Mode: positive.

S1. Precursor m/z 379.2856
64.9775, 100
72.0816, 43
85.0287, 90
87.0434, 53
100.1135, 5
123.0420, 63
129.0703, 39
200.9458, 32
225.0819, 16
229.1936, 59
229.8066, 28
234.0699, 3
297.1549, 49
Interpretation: Small ions: 129.0703 C10H9+, 87.0434 C4H7O2+, 85.0287 C4H5O2+, 72.0816 C4H10N+.

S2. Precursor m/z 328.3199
57.0705, 6 (C4H9+)
72.0807, 100 (C4H10N+)
73.0846, 17
90.0899, 6
93.0673, 5
95.0846, 3
97.0998, 11
98.9833, 25
165.1568, 7
192.1424, 3
193.8533, 4
207.0358, 3
210.9124, 6
238.8023, 9
246.1849, 11
247.0453, 1
254.8641, 9
254.9149, 12
255.1084, 8
281.0991, 2
283.2639, 52 (C18H35O2+)
311.1947, 4
313.0770, 10
328.3242, 11 (precursor)
Interpretation: Best ion formula, uncertain: C20H42NO2+. This spectrum alone may not be enough to confirm it. Confidence 0.59.
Candidates for C20H41NO2 [M+H]+, with the chance of each: 1-(dimethylamino)ethyl hexadecanoate, CCCCCCCCCCCCCCCC(=O)OC(C)N(C)C 0.10 | 2-(dimethylamino)ethyl hexadecanoate, CCCCCCCCCCCCCCCC(=O)OCCN(C)C 0.08 | something else 0.82

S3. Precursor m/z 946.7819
46.0656, 39
60.0801, 52
84.0520, 61
85.1008, 100 (C6H13+)
185.1266, 35
226.9371, 23
227.1634, 49 (C13H23O3+)
348.0802, 10
549.4796, 15
601.4995, 11 (C42H65O2+)
604.5212, 6
630.6188, 9 (C42H80NO2+)
632.0518, 3
640.5695, 7 (C42H74NO3+)
734.6793, 10 (C50H88NO2+)
742.8258, 15
746.8370, 20
794.6970, 25 (C52H92NO4+)
826.6986, 17
849.6872, 15 (C54H91NO6+•)
900.6785, 7
901.5764, 7
928.8344, 44
929.8442, 35
Interpretation: Best ion formula, uncertain: C61H104NO6+. Confidence 0.74.

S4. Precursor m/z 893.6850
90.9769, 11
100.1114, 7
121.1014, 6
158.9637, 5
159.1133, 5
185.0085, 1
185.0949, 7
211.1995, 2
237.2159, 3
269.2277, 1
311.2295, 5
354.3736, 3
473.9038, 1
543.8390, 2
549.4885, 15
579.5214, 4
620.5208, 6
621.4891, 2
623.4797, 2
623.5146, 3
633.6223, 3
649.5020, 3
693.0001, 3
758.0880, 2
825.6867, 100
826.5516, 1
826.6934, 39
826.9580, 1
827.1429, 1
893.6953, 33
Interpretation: Small ions: 121.1014 C9H13+, 100.1114 C6H14N+.

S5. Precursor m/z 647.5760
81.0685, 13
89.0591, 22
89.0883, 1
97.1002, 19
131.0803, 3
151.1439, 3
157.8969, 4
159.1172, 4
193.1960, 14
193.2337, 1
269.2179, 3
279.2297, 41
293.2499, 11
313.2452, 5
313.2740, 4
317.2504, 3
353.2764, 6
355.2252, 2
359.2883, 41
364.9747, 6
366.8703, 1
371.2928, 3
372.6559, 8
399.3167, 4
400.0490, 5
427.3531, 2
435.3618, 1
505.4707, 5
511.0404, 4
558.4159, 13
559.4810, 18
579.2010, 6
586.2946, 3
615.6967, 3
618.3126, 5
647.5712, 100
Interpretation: Small ions: 159.1172 C12H15+, 131.0803 C5H11N2O2+, 97.1002 C7H13+, 89.0591 C4H9O2+. Possible markers: 89.0591 (polyethylene glycol unit).

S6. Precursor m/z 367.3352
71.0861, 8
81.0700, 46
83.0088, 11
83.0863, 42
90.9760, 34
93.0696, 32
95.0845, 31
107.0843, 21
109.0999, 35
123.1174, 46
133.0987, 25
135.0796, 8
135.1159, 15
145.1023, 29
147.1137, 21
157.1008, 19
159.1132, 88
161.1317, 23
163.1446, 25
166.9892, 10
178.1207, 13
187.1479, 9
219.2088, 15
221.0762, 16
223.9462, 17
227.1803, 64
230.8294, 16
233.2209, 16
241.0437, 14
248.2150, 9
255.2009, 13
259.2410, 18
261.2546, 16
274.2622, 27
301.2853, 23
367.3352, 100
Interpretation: Best ion formula, uncertain: C27H43+.

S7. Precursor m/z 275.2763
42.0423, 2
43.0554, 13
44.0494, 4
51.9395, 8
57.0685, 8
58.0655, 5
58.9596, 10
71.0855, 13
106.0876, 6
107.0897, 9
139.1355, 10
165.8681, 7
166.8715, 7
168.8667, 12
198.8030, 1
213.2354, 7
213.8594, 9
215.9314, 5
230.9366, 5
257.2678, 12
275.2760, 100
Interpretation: Small ions: 71.0855 C5H11+, 58.0655 C3H8N+, 44.0494 C2H6N+.

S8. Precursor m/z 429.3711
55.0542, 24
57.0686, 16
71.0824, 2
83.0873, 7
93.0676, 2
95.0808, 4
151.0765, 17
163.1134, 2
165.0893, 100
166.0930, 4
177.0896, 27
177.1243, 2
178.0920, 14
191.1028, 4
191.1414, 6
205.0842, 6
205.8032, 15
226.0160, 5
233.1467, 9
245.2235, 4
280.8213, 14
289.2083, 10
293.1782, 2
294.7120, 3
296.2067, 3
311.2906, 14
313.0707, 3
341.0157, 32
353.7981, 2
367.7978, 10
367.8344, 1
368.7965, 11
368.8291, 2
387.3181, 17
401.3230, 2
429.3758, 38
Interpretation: Best ion formula, uncertain: C29H49O2+. A better scan would help confirm this. Some main peaks are unassigned, so the spectrum may be mixed.

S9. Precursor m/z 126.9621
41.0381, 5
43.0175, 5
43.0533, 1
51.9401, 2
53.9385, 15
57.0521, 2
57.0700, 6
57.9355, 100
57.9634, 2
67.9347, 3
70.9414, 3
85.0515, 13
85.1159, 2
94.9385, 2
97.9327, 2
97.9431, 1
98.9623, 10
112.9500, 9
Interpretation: Likely inorganic or metal-containing ion. Confidence 0.80.

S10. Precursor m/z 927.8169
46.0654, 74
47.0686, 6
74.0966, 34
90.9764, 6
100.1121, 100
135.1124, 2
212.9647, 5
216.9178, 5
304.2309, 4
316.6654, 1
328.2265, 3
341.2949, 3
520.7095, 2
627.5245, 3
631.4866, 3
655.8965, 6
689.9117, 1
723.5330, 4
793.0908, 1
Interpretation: Small ions: 100.1121 C6H14N+, 74.0966 C4H12N+, 46.0654 C2H8N+.

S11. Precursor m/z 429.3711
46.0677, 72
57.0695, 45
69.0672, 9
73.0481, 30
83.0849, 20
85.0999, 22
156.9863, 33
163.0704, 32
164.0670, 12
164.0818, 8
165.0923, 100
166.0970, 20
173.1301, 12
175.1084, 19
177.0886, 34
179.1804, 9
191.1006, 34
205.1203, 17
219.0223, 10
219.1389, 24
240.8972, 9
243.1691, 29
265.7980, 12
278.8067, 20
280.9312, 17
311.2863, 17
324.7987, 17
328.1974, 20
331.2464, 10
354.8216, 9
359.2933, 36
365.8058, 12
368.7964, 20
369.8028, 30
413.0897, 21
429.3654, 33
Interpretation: Best ion formula, uncertain: C29H49O2+. This spectrum alone may not be enough to confirm it. Some main peaks are unassigned, so the spectrum may be mixed.

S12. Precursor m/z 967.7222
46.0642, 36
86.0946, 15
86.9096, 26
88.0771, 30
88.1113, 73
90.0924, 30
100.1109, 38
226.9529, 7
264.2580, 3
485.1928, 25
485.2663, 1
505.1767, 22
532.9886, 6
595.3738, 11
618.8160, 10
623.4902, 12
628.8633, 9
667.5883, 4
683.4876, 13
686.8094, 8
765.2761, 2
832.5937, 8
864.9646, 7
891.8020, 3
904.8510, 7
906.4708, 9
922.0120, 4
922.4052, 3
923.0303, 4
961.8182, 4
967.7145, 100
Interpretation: Small ions: 100.1109 C6H14N+, 90.0924 C4H12NO+, 88.1113 C5H14N+, 46.0642 C2H8N+.

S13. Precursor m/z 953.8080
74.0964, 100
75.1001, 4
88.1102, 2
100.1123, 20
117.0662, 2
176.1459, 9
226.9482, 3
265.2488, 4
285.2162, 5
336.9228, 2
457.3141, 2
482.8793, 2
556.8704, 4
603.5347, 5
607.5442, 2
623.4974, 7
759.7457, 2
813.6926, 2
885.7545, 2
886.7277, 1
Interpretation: Small ions: 100.1123 C6H14N+, 74.0964 C4H12N+.

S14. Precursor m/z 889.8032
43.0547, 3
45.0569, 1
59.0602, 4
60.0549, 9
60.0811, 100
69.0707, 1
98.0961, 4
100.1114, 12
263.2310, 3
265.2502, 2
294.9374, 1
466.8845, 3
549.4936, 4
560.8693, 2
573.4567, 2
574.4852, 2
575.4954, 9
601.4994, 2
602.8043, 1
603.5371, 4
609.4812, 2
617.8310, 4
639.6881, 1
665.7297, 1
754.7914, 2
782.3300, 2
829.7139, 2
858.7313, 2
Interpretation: Small ions: 100.1114 C6H14N+, 60.0811 C3H10N+.

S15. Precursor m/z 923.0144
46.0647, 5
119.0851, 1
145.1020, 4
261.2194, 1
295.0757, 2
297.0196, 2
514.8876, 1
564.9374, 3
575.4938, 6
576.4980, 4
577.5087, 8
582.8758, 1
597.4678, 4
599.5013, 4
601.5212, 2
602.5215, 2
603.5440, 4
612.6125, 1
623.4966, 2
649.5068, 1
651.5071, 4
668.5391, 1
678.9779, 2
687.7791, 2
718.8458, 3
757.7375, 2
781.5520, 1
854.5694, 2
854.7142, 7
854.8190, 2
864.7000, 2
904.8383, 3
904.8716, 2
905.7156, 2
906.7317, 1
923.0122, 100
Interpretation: Small ions: 145.1020 C11H13+, 119.0851 C9H11+, 46.0647 C2H8N+.

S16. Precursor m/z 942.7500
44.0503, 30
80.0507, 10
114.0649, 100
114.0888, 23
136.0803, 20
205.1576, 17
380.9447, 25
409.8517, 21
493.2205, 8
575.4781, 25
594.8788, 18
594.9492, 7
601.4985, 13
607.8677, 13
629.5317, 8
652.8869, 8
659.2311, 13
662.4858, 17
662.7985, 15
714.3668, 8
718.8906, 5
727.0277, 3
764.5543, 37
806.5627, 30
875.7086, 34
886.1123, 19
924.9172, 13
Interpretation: Small ions: 114.0649 C4H8N3O+, 44.0503 C2H6N+.

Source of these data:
Sample origin: Homo sapiens
Mass spectrometer: 6545 Q-TOF LC/MS
Study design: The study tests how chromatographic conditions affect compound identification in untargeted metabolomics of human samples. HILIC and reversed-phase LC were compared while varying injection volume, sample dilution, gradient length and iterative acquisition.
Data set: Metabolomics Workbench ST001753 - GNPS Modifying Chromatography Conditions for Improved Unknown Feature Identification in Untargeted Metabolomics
